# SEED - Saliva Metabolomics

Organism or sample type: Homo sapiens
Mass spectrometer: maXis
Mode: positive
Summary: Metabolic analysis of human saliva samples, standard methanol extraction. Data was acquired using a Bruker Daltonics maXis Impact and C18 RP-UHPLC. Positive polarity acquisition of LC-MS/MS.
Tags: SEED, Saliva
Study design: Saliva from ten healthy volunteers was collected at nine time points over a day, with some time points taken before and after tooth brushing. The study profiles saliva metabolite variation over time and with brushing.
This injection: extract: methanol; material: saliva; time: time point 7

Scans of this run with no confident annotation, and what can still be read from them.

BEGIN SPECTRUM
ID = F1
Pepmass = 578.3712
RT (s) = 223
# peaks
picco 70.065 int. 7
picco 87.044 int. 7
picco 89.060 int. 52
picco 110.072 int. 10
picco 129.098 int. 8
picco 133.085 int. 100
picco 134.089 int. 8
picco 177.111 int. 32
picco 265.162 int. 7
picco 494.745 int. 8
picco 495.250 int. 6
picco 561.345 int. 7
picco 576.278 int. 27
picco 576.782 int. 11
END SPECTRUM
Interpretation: By mass alone: 110.072 C5H8N3+, 89.060 C4H9O2+, 87.044 C4H7O2+, 70.065 C4H8N+. Possible markers: 89.060 (polyethylene glycol unit). Formula: undetermined. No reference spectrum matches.

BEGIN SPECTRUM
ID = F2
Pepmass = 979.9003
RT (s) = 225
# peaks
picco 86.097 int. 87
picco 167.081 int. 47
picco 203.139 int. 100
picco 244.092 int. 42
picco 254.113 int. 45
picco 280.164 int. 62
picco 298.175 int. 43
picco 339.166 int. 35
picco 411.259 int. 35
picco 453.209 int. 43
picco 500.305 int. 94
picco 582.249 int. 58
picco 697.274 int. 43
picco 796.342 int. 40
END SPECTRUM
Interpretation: By mass alone: 86.097 C5H12N+. Possible markers: 86.097 (leucine or isoleucine immonium). Formula: undetermined. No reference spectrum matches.

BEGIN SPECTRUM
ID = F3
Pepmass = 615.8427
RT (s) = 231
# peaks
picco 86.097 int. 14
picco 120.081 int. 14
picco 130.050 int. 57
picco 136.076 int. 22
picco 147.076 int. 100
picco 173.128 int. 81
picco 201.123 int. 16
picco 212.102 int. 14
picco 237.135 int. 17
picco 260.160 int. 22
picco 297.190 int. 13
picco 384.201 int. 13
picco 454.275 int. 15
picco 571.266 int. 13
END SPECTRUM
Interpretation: By mass alone: 147.076 C5H11N2O3+, 130.050 C5H8NO3+, 120.081 C8H10N+, 86.097 C5H12N+. Formula: undetermined. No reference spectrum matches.

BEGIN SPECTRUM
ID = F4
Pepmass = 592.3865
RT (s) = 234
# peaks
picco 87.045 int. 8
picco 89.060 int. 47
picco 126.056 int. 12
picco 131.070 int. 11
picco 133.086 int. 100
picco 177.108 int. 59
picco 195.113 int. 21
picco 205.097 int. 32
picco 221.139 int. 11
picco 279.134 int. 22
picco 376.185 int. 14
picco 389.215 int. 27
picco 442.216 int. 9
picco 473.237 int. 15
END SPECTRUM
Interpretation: By mass alone: 89.060 C4H9O2+, 87.045 C4H7O2+. Possible markers: 89.060 (polyethylene glycol unit). Formula: undetermined. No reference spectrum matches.

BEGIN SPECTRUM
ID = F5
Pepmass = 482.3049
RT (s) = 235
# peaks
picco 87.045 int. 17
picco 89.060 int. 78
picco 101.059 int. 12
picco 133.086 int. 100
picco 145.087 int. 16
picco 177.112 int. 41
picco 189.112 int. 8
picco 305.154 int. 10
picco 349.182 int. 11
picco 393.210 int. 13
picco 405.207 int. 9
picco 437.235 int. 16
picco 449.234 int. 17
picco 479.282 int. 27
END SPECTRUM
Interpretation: By mass alone: 145.087 C7H13O3+, 89.060 C4H9O2+, 87.045 C4H7O2+. Possible markers: 89.060 (polyethylene glycol unit). Formula: undetermined. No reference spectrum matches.

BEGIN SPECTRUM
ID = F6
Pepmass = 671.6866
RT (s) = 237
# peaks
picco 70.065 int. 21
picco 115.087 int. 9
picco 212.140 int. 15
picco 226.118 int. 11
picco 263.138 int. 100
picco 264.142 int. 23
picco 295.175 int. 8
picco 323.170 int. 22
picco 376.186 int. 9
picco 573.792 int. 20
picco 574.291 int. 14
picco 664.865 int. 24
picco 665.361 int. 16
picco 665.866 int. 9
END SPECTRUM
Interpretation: By mass alone: 115.087 C5H11N2O+, 70.065 C4H8N+. Possible markers: 70.065 (proline immonium). Formula: undetermined. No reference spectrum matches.

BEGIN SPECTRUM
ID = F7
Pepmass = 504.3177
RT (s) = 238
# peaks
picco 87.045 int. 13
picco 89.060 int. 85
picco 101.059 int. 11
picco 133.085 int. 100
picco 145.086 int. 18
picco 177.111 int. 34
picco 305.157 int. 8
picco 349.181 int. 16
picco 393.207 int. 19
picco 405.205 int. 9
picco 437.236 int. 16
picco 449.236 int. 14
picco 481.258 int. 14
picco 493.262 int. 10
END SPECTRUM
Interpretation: By mass alone: 89.060 C4H9O2+, 87.045 C4H7O2+. Possible markers: 89.060 (polyethylene glycol unit). Formula: undetermined. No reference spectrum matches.

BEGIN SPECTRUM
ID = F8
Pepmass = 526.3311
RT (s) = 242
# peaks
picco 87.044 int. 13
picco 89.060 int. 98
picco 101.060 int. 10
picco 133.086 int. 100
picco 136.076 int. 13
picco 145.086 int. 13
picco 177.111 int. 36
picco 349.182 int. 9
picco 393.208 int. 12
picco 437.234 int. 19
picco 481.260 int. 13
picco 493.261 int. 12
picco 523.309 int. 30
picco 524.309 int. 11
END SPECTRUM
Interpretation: By mass alone: 136.076 C8H10NO+, 89.060 C4H9O2+, 87.044 C4H7O2+. Possible markers: 89.060 (polyethylene glycol unit). Formula: undetermined. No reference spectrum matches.

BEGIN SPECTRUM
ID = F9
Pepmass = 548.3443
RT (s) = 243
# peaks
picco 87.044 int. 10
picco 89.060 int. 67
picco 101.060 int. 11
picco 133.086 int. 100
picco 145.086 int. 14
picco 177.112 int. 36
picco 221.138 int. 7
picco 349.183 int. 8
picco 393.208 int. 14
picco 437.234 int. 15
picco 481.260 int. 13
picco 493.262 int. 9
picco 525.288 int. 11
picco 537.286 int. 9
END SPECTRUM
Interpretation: By mass alone: 89.060 C4H9O2+, 87.044 C4H7O2+. Possible markers: 89.060 (polyethylene glycol unit). Formula: undetermined. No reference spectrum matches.

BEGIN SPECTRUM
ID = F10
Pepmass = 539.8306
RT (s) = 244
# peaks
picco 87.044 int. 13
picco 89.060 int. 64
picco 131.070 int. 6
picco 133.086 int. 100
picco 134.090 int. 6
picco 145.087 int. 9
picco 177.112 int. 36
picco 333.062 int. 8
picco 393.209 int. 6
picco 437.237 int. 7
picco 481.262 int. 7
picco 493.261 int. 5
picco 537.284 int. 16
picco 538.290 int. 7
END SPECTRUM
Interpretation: By mass alone: 145.087 C7H13O3+, 89.060 C4H9O2+, 87.044 C4H7O2+. Possible markers: 89.060 (polyethylene glycol unit). Formula: undetermined. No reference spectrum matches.

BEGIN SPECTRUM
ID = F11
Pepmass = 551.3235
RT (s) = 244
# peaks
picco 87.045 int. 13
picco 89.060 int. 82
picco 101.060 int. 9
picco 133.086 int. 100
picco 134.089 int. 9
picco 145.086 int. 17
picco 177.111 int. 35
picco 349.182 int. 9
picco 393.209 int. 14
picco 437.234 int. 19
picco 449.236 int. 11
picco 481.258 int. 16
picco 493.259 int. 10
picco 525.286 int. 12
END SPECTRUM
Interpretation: By mass alone: 101.060 C5H9O2+, 89.060 C4H9O2+, 87.045 C4H7O2+. Possible markers: 89.060 (polyethylene glycol unit). Formula: undetermined. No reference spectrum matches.

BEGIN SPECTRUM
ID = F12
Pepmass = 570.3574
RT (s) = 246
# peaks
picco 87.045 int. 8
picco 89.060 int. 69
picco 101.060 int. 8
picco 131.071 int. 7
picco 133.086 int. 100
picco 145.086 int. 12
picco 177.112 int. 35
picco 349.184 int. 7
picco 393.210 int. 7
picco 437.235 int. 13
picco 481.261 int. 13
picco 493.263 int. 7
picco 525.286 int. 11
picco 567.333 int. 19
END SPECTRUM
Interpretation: By mass alone: 131.071 C6H11O3+, 89.060 C4H9O2+, 87.045 C4H7O2+. Possible markers: 89.060 (polyethylene glycol unit). Formula: undetermined. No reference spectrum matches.

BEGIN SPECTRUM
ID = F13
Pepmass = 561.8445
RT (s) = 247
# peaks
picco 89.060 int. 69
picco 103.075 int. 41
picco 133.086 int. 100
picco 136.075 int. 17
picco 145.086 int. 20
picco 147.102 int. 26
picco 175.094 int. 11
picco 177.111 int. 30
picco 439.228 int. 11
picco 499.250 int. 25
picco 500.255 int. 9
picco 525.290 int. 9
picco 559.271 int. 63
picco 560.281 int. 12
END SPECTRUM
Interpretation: By mass alone: 89.060 C4H9O2+. Possible markers: 89.060 (polyethylene glycol unit). Formula: undetermined. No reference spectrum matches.

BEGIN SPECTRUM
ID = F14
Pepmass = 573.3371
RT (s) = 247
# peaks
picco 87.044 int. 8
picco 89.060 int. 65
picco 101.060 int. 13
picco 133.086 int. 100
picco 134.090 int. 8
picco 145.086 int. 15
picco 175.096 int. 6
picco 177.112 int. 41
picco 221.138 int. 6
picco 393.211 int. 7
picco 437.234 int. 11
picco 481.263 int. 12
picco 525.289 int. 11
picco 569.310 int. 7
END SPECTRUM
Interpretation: By mass alone: 89.060 C4H9O2+, 87.044 C4H7O2+. Possible markers: 89.060 (polyethylene glycol unit). Formula: undetermined. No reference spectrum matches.

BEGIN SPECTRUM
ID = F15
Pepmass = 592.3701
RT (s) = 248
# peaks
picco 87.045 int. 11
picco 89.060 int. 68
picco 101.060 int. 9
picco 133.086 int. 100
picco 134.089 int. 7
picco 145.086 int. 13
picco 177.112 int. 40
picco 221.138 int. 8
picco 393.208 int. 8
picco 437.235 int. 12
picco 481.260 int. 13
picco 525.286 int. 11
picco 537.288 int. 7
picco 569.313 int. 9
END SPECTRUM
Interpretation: Ion C30H50N5O7+, likely [M+H]+ of C30H49N5O7; structure open. This scan alone may not settle the call.
Peaks:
  481.260 C27H35N3O5+•
  437.235 C27H33O5+
  145.086 C7H13O3+
  101.060 C5H9O2+
  87.045 C4H7O2+

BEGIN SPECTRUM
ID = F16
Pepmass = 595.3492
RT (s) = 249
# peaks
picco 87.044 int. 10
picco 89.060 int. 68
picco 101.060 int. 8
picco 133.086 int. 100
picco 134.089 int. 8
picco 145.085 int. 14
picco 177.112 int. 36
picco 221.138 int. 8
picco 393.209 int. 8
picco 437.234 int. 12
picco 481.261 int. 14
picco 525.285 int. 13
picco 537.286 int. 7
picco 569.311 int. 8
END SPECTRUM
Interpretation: By mass alone: 101.060 C5H9O2+, 89.060 C4H9O2+, 87.044 C4H7O2+. Possible markers: 89.060 (polyethylene glycol unit). Formula: undetermined. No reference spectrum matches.

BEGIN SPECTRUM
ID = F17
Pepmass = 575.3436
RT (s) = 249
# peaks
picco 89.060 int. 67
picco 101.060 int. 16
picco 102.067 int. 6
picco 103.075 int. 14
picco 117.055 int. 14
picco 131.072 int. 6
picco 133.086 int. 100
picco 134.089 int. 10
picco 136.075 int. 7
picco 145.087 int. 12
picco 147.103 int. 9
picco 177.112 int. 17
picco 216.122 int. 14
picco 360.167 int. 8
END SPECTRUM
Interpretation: Ion formula probably C30H47N4O7+. Another ion of the same compound would help confirm this.
Peaks:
  145.087 C7H13O3+
  117.055 C5H9O3+
  103.075 C5H11O2+
  102.067 C3H8N3O+
  101.060 C5H9O2+

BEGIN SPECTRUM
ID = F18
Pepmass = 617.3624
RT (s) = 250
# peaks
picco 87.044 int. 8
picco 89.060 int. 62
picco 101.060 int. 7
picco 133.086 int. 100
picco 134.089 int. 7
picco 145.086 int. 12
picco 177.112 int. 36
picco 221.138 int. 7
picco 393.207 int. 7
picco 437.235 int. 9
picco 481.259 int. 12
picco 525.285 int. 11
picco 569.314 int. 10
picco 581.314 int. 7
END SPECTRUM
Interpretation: By mass alone: 101.060 C5H9O2+, 89.060 C4H9O2+, 87.044 C4H7O2+. Possible markers: 89.060 (polyethylene glycol unit). Formula: undetermined. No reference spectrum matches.

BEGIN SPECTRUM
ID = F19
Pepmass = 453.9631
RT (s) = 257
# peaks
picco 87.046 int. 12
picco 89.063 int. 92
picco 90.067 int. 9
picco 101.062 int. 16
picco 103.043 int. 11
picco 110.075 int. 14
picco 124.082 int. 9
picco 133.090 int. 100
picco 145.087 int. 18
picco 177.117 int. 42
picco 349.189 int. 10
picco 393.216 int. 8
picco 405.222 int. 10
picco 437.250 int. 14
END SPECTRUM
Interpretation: By mass alone: 145.087 C7H13O3+. Formula: undetermined. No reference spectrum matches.

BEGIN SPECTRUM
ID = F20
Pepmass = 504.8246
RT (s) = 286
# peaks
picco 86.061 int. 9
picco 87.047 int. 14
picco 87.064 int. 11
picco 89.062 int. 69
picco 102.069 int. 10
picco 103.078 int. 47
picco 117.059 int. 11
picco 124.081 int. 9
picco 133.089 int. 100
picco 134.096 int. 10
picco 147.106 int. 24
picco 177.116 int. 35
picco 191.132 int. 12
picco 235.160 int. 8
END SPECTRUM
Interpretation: Formula: undetermined. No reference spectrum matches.

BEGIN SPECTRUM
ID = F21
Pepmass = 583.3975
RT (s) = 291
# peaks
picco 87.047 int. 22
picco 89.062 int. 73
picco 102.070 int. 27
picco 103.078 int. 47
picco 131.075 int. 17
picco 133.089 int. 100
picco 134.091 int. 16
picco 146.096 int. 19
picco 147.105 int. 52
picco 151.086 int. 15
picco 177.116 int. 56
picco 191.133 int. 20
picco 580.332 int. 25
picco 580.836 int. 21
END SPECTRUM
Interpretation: By mass alone: 146.096 C10H12N+. Formula: undetermined. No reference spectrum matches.

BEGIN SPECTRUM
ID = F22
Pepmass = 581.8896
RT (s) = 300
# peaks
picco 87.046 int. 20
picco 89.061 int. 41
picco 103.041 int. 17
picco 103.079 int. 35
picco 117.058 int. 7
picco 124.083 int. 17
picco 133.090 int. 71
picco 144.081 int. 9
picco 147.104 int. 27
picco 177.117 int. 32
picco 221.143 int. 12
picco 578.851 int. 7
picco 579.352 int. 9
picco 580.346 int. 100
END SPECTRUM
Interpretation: By mass alone: 144.081 C10H10N+. Formula: undetermined. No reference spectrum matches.

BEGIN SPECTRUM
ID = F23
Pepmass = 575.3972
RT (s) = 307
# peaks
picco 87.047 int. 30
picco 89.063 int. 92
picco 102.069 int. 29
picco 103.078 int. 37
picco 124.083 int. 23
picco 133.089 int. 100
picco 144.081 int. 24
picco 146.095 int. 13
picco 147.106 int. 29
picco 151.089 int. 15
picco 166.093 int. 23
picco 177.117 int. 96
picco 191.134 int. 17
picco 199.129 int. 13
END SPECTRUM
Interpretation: By mass alone: 144.081 C10H10N+. Formula: undetermined. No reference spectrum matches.

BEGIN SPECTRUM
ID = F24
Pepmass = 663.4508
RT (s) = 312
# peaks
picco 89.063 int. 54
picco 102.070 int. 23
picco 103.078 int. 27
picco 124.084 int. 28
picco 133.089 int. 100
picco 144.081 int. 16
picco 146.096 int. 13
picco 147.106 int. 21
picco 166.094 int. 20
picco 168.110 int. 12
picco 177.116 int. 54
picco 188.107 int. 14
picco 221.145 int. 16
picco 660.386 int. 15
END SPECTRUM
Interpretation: By mass alone: 144.081 C10H10N+. Formula: undetermined. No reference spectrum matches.

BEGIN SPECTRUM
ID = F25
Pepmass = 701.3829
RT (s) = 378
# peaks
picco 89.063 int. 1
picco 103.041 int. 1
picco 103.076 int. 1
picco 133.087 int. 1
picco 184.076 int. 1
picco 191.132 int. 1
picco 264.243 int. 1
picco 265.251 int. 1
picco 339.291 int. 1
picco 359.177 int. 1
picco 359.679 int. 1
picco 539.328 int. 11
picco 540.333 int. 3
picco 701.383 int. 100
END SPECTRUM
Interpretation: Precursor loses C6H10O5 to 539.328. By mass alone: 133.087 C6H13O3+, 103.076 C5H11O2+. Formula: undetermined. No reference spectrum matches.

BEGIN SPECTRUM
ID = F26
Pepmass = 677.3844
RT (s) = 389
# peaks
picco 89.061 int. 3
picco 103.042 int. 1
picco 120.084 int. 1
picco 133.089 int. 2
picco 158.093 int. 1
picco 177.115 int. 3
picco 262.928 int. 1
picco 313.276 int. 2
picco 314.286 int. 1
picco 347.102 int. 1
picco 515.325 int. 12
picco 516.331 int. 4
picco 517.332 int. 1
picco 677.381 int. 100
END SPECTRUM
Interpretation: By mass alone: 158.093 C6H12N3O2+, 89.061 C4H9O2+. Possible markers: 89.061 (polyethylene glycol unit). Formula: undetermined. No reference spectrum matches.

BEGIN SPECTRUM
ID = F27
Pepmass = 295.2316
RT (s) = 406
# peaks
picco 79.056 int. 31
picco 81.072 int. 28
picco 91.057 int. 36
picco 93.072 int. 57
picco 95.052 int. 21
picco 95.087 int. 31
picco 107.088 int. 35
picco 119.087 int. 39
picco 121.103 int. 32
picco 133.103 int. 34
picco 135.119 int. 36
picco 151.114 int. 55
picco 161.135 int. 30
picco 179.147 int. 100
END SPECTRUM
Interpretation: Formula: undetermined. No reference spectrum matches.

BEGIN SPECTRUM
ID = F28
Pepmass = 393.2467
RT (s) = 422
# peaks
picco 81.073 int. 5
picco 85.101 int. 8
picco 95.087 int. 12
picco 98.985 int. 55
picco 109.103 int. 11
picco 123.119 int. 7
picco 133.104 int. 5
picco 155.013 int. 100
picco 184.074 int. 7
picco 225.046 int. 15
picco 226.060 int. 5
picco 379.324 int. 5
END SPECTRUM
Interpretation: By mass alone: 95.087 C7H11+, 85.101 C6H13+. Formula: undetermined. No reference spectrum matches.

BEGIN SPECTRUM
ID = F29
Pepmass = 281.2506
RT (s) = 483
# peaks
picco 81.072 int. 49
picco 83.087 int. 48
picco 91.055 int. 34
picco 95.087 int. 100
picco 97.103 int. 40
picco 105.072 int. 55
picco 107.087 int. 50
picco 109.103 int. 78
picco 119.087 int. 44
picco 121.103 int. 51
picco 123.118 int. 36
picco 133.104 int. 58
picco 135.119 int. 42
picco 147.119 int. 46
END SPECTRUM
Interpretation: Formula: undetermined. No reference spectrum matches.
